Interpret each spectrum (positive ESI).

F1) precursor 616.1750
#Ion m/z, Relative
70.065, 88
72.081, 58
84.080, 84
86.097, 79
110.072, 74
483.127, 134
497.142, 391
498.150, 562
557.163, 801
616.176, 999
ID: Fragments with one fitting formula: 86.097 C5H12N+, 84.080 C5H10N+, 72.081 C4H10N+, 70.065 C4H8N+. Eluted at 161 s.

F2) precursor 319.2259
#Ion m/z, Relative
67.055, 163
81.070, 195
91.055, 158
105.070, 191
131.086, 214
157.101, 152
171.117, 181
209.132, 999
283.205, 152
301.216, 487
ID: Ion formula C20H31O3+; adduct and structure open. Eluted at 156 s.
Peaks:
- 301.216 C20H29O2+ (loss of H2O)
- 283.205 C20H27O+ (loss of 2 H2O)
- 171.117 C13H15+
- 157.101 C12H13+
- 131.086 C10H11+
- 105.070 C8H9+
- 91.055 C7H7+
- 81.070 C6H9+
- 67.055 C5H7+
Chance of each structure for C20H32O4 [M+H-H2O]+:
- 0.20 PGB1, CCCCCC(O)C=CC1=C(CCCCCCC(=O)O)C(=O)CC1
- 0.80 something else

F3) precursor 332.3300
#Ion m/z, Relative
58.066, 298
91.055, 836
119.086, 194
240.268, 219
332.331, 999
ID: Best ion formula, uncertain: C23H42N+. Eluted at 177 s.
Peaks:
- 332.331 precursor
- 240.268 C16H34N+ (loss of C7H8)
- 119.086 C9H11+
- 91.055 C7H7+
- 58.066 C3H8N+
Chance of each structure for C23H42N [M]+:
- 0.27 dodecyl-[(4-ethylphenyl)methyl]-dimethylazanium, CCCCCCCCCCCC[N+](C)(C)Cc1ccc(CC)cc1
- 0.08 Benzyl-dimethyl-tetradecylammonium, CCCCCCCCCCCCCC[N+](C)(C)Cc1ccccc1
- 0.06 dodecyl-dimethyl-(1-phenylpropan-2-yl)azanium, CCCCCCCCCCCC[N+](C)(C)C(C)Cc1ccccc1
- 0.59 something else

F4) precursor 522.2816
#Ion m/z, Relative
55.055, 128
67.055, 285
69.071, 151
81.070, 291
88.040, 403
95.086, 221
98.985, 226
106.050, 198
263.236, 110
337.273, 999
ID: Probably LPS 18:2, C24H44NO9P, as [M+H]+. Eluted at 169 s.
Peaks:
- 337.273 C21H37O3+
- 263.236 C18H31O+
- 106.050 C3H8NO3+
- 98.985 H4O4P+
- 95.086 C7H11+
- 88.040 C3H6NO2+
- 81.070 C6H9+
- 69.071 C5H9+
- 67.055 C5H7+
- 55.055 C4H7+

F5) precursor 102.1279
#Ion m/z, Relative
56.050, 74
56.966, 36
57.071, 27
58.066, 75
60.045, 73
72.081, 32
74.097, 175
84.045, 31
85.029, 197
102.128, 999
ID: Ion formula C6H16N+; adduct and structure open. Eluted at 173 s.

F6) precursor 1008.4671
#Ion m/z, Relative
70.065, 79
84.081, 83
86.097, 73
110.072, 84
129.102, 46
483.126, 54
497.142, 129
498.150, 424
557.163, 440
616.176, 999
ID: Fragments with one fitting formula: 86.097 C5H12N+, 84.081 C5H10N+, 70.065 C4H8N+. Eluted at 169 s.

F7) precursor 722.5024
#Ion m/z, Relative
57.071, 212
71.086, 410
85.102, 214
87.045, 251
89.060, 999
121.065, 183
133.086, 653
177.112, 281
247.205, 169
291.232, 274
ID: [M+NH4]+ of C37H68O12; a weak lead is CCCCCCCCCc1ccc(OCCOCCOCCOCCOCCOCCOCCOCCOCCOCCOCCO)cc1 or something close to it. Eluted at 181 s.
Peaks:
- 291.232 C19H31O2+
- 247.205 C17H27O+
- 177.112 C8H17O4+
- 133.086 C6H13O3+
- 121.065 C8H9O+
- 89.060 C4H9O2+
- 87.045 C4H7O2+
- 85.102 C6H13+
- 71.086 C5H11+
- 57.071 C4H9+
Chance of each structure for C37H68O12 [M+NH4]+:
- 0.37 CCCCCCCCCc1ccc(OCCOCCOCCOCCOCCOCCOCCOCCOCCOCCOCCO)cc1
- 0.11 CCCCCCC(C)(C)c1ccc(OCCOCCOCCOCCOCCOCCOCCOCCOCCOCCOCCO)cc1
- 0.06 CCC(C)CCC(CC)c1ccc(OCCOCCOCCOCCOCCOCCOCCOCCOCCOCCOCCO)cc1
- 0.46 something else

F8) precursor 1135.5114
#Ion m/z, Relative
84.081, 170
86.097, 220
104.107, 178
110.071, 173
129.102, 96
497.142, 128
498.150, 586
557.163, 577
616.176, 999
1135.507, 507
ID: Fragments with one fitting formula: 110.071 C5H8N3+, 104.107 C5H14NO+, 86.097 C5H12N+, 84.081 C5H10N+. Possible markers: 110.071 (histidine immonium), 104.107 (choline), 84.081 (lysine or pipecolate immonium). Eluted at 173 s.

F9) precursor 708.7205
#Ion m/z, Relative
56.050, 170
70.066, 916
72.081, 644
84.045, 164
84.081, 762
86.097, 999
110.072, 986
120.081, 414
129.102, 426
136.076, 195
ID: Fragments with one fitting formula: 120.081 C8H10N+, 110.072 C5H8N3+, 86.097 C5H12N+, 84.081 C5H10N+, 84.045 C4H6NO+, 72.081 C4H10N+, 70.066 C4H8N+, 56.050 C3H6N+. Possible markers: 120.081 (phenylalanine immonium), 110.072 (histidine immonium), 84.081 (lysine or pipecolate immonium). Eluted at 167 s.

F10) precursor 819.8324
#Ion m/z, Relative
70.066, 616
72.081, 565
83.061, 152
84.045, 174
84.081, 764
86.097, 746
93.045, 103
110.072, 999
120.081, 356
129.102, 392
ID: Fragments with one fitting formula: 120.081 C8H10N+, 110.072 C5H8N3+, 93.045 C5H5N2+, 86.097 C5H12N+, 84.081 C5H10N+, 84.045 C4H6NO+, 83.061 C4H7N2+, 72.081 C4H10N+, 70.066 C4H8N+. Possible markers: 120.081 (phenylalanine immonium), 110.072 (histidine immonium), 86.097 (leucine or isoleucine immonium). Eluted at 165 s.

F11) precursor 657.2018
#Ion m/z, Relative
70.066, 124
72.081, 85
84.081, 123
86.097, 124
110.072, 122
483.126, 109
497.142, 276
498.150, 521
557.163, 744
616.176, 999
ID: Fragments with one fitting formula: 110.072 C5H8N3+, 86.097 C5H12N+, 84.081 C5H10N+, 72.081 C4H10N+, 70.066 C4H8N+. Eluted at 167 s.

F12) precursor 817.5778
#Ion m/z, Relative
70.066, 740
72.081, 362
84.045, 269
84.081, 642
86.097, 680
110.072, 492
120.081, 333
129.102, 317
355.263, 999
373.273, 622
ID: Fragments with one fitting formula: 120.081 C8H10N+, 86.097 C5H12N+, 84.081 C5H10N+, 84.045 C4H6NO+, 72.081 C4H10N+, 70.066 C4H8N+. Possible markers: 120.081 (phenylalanine immonium), 86.097 (leucine or isoleucine immonium), 84.081 (lysine or pipecolate immonium). Eluted at 161 s.

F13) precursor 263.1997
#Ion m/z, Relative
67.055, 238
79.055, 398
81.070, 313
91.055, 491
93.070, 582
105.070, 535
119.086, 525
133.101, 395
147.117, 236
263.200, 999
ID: Tentatively the lipid FA 17:3;O (C17H28O3, [M+H-H2O]+). Eluted at 172 s.
Peaks:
- 263.200 precursor
- 147.117 C11H15+
- 133.101 C10H13+
- 119.086 C9H11+
- 105.070 C8H9+
- 93.070 C7H9+
- 91.055 C7H7+
- 81.070 C6H9+
- 79.055 C6H7+
- 67.055 C5H7+

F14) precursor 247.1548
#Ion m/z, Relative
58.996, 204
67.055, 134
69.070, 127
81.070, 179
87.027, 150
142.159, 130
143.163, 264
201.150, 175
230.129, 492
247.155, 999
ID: Best ion formula, uncertain: C12H24NO2S+. Class: Carboxylic acids and derivatives. What was isolated is the M+1 isotope of that ion. Eluted at 157 s.

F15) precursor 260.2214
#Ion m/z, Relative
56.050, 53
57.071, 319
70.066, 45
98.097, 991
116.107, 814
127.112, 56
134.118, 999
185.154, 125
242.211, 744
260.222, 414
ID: Tentatively N,N-bis(2-hydroxypropyl)octanamide, CCCCCCCC(=O)N(CC(C)O)CC(C)O (C14H29NO3, [M+H]+). Eluted at 158 s.
Peaks:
- 260.222 precursor
- 242.211 C14H28NO2+ (loss of H2O)
- 185.154 C11H21O2+ (loss of C3H9NO)
- 134.118 C6H16NO2+
- 127.112 C8H15O+
- 116.107 C6H14NO+
- 98.097 C6H12N+
- 70.066 C4H8N+
- 57.071 C4H9+
- 56.050 C3H6N+
Chance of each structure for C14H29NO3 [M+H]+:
- 0.66 N,N-bis(2-hydroxypropyl)octanamide, CCCCCCCC(=O)N(CC(C)O)CC(C)O
- 0.34 something else

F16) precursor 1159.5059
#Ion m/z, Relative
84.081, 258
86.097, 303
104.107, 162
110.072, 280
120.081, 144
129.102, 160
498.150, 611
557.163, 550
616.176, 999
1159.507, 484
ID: Fragments with one fitting formula: 120.081 C8H10N+, 110.072 C5H8N3+, 104.107 C5H14NO+, 86.097 C5H12N+, 84.081 C5H10N+. Possible markers: 110.072 (histidine immonium), 104.107 (choline), 84.081 (lysine or pipecolate immonium). Eluted at 174 s.

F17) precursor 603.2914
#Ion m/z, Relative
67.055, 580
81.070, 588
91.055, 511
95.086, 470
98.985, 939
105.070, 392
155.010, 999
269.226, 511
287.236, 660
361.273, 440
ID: Best ion formula, uncertain: C29H48O11P+. Eluted at 177 s.
Peaks:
- 361.273 C23H37O3+
- 287.236 C20H31O+
- 269.226 C20H29+
- 155.010 C3H8O5P+
- 105.070 C8H9+
- 98.985 H4O4P+
- 95.086 C7H11+
- 91.055 C7H7+
- 81.070 C6H9+
- 67.055 C5H7+

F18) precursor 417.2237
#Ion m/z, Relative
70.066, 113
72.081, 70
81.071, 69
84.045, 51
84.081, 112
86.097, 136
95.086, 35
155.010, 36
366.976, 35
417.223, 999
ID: Fragments with one fitting formula: 95.086 C7H11+, 86.097 C5H12N+, 84.081 C5H10N+, 84.045 C4H6NO+, 81.071 C6H9+, 72.081 C4H10N+, 70.066 C4H8N+. Possible markers: 86.097 (leucine or isoleucine immonium), 84.081 (lysine or pipecolate immonium), 84.045 (glutamate or glutamine fragment). Eluted at 159 s.

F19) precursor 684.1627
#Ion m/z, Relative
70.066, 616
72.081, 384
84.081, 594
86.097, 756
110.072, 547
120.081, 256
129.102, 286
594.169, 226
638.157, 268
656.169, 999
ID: Mass differences fit CO to 656.169. Fragments with one fitting formula: 120.081 C8H10N+, 110.072 C5H8N3+, 86.097 C5H12N+, 84.081 C5H10N+, 72.081 C4H10N+, 70.066 C4H8N+. Possible markers: 120.081 (phenylalanine immonium), 110.072 (histidine immonium), 84.081 (lysine or pipecolate immonium). Eluted at 171 s.

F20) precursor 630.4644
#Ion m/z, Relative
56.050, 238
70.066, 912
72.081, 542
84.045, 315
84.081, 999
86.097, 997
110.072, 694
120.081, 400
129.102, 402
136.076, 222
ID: Fragments with one fitting formula: 120.081 C8H10N+, 86.097 C5H12N+, 84.081 C5H10N+, 84.045 C4H6NO+, 72.081 C4H10N+, 70.066 C4H8N+, 56.050 C3H6N+. Possible markers: 120.081 (phenylalanine immonium), 84.081 (lysine or pipecolate immonium), 84.045 (glutamate or glutamine fragment). Eluted at 159 s.

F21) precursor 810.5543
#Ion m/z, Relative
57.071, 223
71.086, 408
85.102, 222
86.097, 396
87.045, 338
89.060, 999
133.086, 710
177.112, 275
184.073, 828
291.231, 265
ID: Fragments with one fitting formula: 89.060 C4H9O2+, 87.045 C4H7O2+, 86.097 C5H12N+, 85.102 C6H13+, 71.086 C5H11+, 57.071 C4H9+. Possible markers: 89.060 (polyethylene glycol unit). Eluted at 180 s.

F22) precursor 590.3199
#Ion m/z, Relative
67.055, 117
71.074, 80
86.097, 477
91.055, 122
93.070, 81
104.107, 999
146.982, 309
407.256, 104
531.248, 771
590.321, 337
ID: Tentatively the lipid LPC 22:6 (C30H50NO7P, [M+Na]+). Eluted at 172 s.
Peaks:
- 590.321 precursor
- 531.248 C27H41NaO7P+ (loss of C3H9N)
- 146.982 C2H5NaO4P+
- 104.107 C5H14NO+
- 93.070 C7H9+
- 91.055 C7H7+
- 86.097 C5H12N+
- 67.055 C5H7+

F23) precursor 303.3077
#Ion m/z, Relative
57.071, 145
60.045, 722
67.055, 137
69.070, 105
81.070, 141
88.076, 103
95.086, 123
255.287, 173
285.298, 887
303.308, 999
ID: Ion formula C18H40NO2+; adduct and structure open. What was isolated is the M+1 isotope of that ion. Eluted at 170 s.

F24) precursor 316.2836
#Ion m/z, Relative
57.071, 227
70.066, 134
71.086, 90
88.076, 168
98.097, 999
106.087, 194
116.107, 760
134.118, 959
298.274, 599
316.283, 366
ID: [M+H]+ of C18H37NO3; a weak lead is N,N-bis(2-hydroxypropyl)dodecanamide, CCCCCCCCCCCC(=O)N(CC(C)O)CC(C)O or something close to it. Eluted at 175 s.
Peaks:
- 316.283 precursor
- 298.274 C18H36NO2+ (loss of H2O)
- 134.118 C6H16NO2+
- 116.107 C6H14NO+
- 106.087 C4H12NO2+
- 98.097 C6H12N+
- 88.076 C4H10NO+
- 71.086 C5H11+
- 70.066 C4H8N+
- 57.071 C4H9+
Chance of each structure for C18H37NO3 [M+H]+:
- 0.62 N,N-bis(2-hydroxypropyl)dodecanamide, CCCCCCCCCCCC(=O)N(CC(C)O)CC(C)O
- 0.38 something else

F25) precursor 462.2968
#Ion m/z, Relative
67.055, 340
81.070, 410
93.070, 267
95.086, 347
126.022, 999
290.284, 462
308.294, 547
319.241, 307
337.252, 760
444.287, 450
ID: Ion formula C23H45NO6P+; adduct and structure open. Another ion of the same compound would help confirm this. Eluted at 174 s.
Peaks:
- 444.287 C23H43NO5P+ (loss of H2O)
- 337.252 C17H38O4P+
- 319.241 C17H36O3P+
- 308.294 C20H38NO+
- 290.284 C20H36N+
- 95.086 C7H11+
- 93.070 C7H9+
- 81.070 C6H9+
- 67.055 C5H7+

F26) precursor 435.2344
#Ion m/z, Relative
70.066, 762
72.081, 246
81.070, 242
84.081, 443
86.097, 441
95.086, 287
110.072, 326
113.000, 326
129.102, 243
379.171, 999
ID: Fragments with one fitting formula: 95.086 C7H11+, 86.097 C5H12N+, 84.081 C5H10N+, 81.070 C6H9+, 72.081 C4H10N+, 70.066 C4H8N+. Possible markers: 86.097 (leucine or isoleucine immonium), 84.081 (lysine or pipecolate immonium), 70.066 (proline immonium). Eluted at 165 s.

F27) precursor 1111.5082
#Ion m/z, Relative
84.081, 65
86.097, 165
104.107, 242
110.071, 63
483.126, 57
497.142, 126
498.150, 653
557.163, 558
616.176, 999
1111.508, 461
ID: Fragments with one fitting formula: 110.071 C5H8N3+, 104.107 C5H14NO+, 86.097 C5H12N+, 84.081 C5H10N+. Possible markers: 104.107 (choline). Eluted at 174 s.

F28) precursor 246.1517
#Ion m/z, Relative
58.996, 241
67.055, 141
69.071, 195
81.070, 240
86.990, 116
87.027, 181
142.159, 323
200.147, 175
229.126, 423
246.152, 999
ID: [M+H]+ of C12H23NO2S, probably 2-octyl-1,3-thiazolidine-4-carboxylic acid, CCCCCCCCC1NC(C(=O)O)CS1. Eluted at 158 s.
Peaks:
- 246.152 precursor
- 229.126 C12H21O2S+ (loss of NH3)
- 200.147 C11H22NS+ (loss of CH2O2)
- 142.159 C9H20N+
- 87.027 C4H7S+
- 86.990 C3H3OS+
- 81.070 C6H9+
- 69.071 C5H9+
- 67.055 C5H7+
- 58.996 C2H3S+
Chance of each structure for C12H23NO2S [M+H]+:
- 0.70 2-octyl-1,3-thiazolidine-4-carboxylic acid, CCCCCCCCC1NC(C(=O)O)CS1
- 0.30 something else

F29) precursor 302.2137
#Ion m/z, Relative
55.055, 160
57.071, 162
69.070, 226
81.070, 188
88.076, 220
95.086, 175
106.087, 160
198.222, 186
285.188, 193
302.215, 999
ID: [M+H]+ of C16H31NO2S; a weak lead is 2-dodecyl-1,3-thiazolidine-4-carboxylic acid, CCCCCCCCCCCCC1NC(C(=O)O)CS1 or something close to it. Eluted at 175 s.
Peaks:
- 302.215 precursor
- 285.188 C16H29O2S+ (loss of NH3)
- 198.222 C13H28N+
- 106.087 C4H12NO2+
- 95.086 C7H11+
- 88.076 C4H10NO+
- 81.070 C6H9+
- 69.070 C5H9+
- 57.071 C4H9+
- 55.055 C4H7+
Chance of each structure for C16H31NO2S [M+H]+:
- 0.44 2-dodecyl-1,3-thiazolidine-4-carboxylic acid, CCCCCCCCCCCCC1NC(C(=O)O)CS1
- 0.04 CCCCCCCCCCC(C)C1NC(C(=O)O)CS1 (in silico)
- 0.52 something else

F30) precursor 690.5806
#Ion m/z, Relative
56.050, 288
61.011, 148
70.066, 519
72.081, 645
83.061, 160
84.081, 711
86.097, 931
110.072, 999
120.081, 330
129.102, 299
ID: Fragments with one fitting formula: 120.081 C8H10N+, 86.097 C5H12N+, 84.081 C5H10N+, 83.061 C4H7N2+, 72.081 C4H10N+, 70.066 C4H8N+, 56.050 C3H6N+. Possible markers: 120.081 (phenylalanine immonium), 86.097 (leucine or isoleucine immonium), 84.081 (lysine or pipecolate immonium). Eluted at 160 s.

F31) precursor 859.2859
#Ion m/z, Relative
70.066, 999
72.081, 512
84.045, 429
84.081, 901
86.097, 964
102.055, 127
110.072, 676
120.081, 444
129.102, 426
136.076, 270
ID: Fragments with one fitting formula: 120.081 C8H10N+, 102.055 C4H8NO2+, 86.097 C5H12N+, 84.081 C5H10N+, 84.045 C4H6NO+, 72.081 C4H10N+, 70.066 C4H8N+. Possible markers: 120.081 (phenylalanine immonium), 86.097 (leucine or isoleucine immonium), 84.081 (lysine or pipecolate immonium). Eluted at 157 s.

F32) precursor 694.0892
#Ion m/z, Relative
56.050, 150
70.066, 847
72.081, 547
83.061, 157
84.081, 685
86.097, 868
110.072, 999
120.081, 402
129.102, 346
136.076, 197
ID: Fragments with one fitting formula: 120.081 C8H10N+, 86.097 C5H12N+, 84.081 C5H10N+, 83.061 C4H7N2+, 72.081 C4H10N+, 70.066 C4H8N+, 56.050 C3H6N+. Possible markers: 120.081 (phenylalanine immonium), 86.097 (leucine or isoleucine immonium), 84.081 (lysine or pipecolate immonium). Eluted at 159 s.

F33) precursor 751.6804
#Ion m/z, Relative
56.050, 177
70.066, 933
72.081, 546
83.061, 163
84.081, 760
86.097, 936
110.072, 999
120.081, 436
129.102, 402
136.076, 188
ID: Fragments with one fitting formula: 120.081 C8H10N+, 86.097 C5H12N+, 84.081 C5H10N+, 83.061 C4H7N2+, 72.081 C4H10N+, 70.066 C4H8N+, 56.050 C3H6N+. Possible markers: 120.081 (phenylalanine immonium), 86.097 (leucine or isoleucine immonium), 84.081 (lysine or pipecolate immonium). Eluted at 165 s.

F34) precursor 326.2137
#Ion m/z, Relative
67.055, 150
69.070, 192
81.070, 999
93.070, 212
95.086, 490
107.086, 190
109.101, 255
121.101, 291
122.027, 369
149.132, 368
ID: Tentatively S-farnesylcysteine, CC(C)=CCCC(C)=CCCC(C)=CCSCC(N)C(=O)O (C18H31NO2S, [M+H]+). Eluted at 166 s.
Peaks:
- 149.132 C11H17+
- 122.027 C3H8NO2S+
- 121.101 C9H13+
- 109.101 C8H13+
- 107.086 C8H11+
- 95.086 C7H11+
- 93.070 C7H9+
- 81.070 C6H9+
- 69.070 C5H9+
- 67.055 C5H7+
Chance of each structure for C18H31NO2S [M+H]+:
- 0.70 S-farnesylcysteine, CC(C)=CCCC(C)=CCCC(C)=CCSCC(N)C(=O)O
- 0.08 CC(C)=CCCC(C)=CCCC(C)=CCNC(CS)C(=O)O
- 0.22 something else

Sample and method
Organism or sample type: Golden Syrian hamster
Mass spectrometer: Q Exactive Plus
Material: gut
Treatment: antibiotics
Method: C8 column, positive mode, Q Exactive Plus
Health: infected with Leishmania donovani
Title: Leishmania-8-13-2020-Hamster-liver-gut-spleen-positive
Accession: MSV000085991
